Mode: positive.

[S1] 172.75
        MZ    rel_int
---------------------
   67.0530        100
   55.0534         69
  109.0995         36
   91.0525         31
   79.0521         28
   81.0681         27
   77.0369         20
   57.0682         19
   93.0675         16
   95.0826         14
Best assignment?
Formula: undetermined. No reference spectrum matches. RT = 1412 s

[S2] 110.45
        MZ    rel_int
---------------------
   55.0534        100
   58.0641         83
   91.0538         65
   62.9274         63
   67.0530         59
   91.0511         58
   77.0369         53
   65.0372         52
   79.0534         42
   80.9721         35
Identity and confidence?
Formula: undetermined. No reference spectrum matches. RT = 1413 s

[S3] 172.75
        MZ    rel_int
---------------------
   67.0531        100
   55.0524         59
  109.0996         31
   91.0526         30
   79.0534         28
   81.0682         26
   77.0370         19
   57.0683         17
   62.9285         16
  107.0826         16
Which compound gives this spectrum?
Formula: undetermined. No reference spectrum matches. RT = 1411 s

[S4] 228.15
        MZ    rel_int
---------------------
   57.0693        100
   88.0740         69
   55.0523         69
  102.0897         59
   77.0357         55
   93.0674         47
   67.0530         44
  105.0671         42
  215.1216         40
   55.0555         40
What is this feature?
Formula: undetermined. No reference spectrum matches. RT = 1413 s

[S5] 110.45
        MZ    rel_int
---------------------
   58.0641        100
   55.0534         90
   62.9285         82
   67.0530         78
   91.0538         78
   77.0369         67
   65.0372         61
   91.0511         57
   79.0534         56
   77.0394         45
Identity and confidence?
Formula: undetermined. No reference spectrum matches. RT = 1414 s

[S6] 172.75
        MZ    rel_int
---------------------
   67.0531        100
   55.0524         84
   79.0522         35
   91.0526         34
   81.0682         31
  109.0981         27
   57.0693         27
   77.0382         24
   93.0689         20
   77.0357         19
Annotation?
Formula: undetermined. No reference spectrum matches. RT = 1410 s

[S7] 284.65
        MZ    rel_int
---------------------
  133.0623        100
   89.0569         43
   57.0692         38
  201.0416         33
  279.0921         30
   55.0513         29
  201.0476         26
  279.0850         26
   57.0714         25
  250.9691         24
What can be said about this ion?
Formula: undetermined. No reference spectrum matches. RT = 1415 s

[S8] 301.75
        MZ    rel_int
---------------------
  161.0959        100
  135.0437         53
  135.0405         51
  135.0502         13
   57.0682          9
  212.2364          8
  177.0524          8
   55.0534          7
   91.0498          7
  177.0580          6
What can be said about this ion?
Formula: undetermined. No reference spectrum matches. RT = 1413 s

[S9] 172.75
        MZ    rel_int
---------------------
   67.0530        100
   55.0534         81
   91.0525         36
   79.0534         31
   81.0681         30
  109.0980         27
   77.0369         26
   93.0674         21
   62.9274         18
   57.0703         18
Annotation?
Formula: undetermined. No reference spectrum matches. RT = 1414 s

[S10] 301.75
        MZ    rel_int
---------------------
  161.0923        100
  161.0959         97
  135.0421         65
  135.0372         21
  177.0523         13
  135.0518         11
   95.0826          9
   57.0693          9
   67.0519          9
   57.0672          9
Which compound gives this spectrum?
Formula: undetermined. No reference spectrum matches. RT = 1414 s

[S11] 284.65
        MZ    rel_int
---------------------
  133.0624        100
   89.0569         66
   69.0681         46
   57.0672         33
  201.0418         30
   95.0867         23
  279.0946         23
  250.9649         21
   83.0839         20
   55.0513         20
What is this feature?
Formula: undetermined. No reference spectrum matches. RT = 1413 s

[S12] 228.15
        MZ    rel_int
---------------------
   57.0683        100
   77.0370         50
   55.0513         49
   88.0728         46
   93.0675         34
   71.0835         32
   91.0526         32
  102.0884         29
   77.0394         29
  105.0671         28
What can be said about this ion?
Formula: undetermined. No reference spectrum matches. RT = 1411 s

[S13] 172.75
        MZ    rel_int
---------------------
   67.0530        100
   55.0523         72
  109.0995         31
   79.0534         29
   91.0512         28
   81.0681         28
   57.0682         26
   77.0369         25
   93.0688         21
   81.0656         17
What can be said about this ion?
Formula: undetermined. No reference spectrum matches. RT = 1412 s

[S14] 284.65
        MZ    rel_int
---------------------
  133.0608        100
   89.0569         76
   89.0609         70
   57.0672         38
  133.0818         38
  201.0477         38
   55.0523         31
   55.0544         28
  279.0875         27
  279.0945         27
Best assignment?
Low-mass fragments fit 55.0544 C4H7+. Formula: undetermined. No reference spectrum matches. RT = 1413 s

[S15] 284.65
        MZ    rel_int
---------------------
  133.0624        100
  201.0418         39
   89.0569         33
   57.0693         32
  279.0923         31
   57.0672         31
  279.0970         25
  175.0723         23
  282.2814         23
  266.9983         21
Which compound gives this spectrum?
Formula: undetermined. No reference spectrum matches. RT = 1412 s

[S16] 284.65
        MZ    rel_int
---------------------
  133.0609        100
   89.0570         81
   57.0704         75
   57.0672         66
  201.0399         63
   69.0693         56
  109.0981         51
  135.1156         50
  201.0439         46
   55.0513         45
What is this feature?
Low-mass fragments fit 57.0704 C4H9+. Formula: undetermined. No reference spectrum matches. RT = 1410 s

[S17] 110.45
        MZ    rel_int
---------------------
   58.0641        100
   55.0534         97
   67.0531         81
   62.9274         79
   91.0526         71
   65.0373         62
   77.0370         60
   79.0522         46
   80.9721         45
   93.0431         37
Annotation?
Formula: undetermined. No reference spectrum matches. RT = 1410 s

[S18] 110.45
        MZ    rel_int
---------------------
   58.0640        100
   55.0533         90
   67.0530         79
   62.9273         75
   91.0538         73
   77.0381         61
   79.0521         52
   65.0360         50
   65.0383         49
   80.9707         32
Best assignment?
Formula: undetermined. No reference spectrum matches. RT = 1414 s

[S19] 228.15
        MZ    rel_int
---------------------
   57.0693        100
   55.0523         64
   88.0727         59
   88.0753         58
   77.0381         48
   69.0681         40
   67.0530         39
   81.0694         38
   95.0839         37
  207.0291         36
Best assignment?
Formula: undetermined. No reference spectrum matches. RT = 1414 s

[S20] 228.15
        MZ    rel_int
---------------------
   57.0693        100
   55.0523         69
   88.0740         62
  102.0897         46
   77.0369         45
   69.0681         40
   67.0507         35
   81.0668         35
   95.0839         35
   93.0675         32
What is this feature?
Formula: undetermined. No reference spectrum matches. RT = 1412 s

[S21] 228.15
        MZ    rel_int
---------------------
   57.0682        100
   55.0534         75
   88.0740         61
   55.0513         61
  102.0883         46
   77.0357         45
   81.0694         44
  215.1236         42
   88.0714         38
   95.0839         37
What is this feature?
Formula: undetermined. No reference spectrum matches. RT = 1412 s

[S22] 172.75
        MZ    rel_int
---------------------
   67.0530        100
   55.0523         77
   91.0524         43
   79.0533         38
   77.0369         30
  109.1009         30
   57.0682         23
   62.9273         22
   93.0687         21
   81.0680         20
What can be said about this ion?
Formula: undetermined. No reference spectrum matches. RT = 1414 s

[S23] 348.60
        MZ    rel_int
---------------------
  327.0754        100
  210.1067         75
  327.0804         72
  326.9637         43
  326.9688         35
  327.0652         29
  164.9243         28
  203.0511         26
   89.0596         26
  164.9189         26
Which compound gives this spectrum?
Low-mass fragments fit 89.0596 C4H9O2+. Often a marker: 89.0596 (polyethylene glycol unit); isomers are possible. Formula: undetermined. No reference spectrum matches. RT = 1413 s

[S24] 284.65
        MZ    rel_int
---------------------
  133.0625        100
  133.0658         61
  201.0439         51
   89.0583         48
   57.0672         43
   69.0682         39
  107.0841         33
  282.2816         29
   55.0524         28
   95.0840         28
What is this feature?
Formula: undetermined. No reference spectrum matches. RT = 1411 s

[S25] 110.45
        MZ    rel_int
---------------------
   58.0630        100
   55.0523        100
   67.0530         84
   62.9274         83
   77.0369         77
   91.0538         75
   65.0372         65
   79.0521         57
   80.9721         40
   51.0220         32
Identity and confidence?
Formula: undetermined. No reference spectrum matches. RT = 1412 s

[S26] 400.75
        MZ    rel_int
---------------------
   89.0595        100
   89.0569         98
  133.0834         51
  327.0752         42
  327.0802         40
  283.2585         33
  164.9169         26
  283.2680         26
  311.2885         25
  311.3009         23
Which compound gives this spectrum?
Low-mass fragments fit 89.0595 C4H9O2+. Often a marker: 89.0595 (polyethylene glycol unit); isomers are possible. Formula: undetermined. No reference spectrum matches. RT = 1415 s

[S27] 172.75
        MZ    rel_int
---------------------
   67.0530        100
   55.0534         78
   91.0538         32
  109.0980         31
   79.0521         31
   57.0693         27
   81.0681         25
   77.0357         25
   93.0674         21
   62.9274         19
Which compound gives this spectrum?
Formula: undetermined. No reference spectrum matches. RT = 1413 s

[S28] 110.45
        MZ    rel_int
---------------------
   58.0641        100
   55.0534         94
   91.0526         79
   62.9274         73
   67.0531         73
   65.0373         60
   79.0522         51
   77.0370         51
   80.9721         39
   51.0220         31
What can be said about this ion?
Formula: undetermined. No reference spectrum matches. RT = 1411 s

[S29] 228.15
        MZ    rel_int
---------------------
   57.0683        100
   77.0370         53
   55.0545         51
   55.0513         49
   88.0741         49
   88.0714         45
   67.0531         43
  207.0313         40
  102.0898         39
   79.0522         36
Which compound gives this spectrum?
Low-mass fragments fit 55.0545 C4H7+. Formula: undetermined. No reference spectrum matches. RT = 1410 s

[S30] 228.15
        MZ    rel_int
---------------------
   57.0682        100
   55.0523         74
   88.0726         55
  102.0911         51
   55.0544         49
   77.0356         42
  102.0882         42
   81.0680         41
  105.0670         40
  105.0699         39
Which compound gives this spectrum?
Low-mass fragments fit 105.0699 C8H9+, 55.0544 C4H7+. Formula: undetermined. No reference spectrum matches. RT = 1415 s

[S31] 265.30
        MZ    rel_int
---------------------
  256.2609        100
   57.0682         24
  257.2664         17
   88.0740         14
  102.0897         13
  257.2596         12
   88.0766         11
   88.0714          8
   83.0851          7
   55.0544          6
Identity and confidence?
Low-mass fragments fit 55.0544 C4H7+. Formula: undetermined. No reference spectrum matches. RT = 1414 s

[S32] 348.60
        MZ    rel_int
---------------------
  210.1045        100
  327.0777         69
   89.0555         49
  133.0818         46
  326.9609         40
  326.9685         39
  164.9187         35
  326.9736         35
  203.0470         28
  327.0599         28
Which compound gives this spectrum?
Formula: undetermined. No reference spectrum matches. RT = 1415 s

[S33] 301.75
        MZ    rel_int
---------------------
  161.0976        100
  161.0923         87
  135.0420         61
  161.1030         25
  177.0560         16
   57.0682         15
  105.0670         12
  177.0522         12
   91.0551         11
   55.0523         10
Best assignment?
Formula: undetermined. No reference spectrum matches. RT = 1415 s

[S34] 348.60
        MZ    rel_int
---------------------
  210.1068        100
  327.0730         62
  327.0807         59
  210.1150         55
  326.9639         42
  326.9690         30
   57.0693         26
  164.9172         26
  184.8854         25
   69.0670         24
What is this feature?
Formula: undetermined. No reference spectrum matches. RT = 1411 s

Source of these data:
Source given for the study: Water
Preparation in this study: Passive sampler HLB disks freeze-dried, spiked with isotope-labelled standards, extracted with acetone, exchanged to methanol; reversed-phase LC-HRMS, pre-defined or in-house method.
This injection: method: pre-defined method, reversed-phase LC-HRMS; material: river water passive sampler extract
Keywords: Network
Accession: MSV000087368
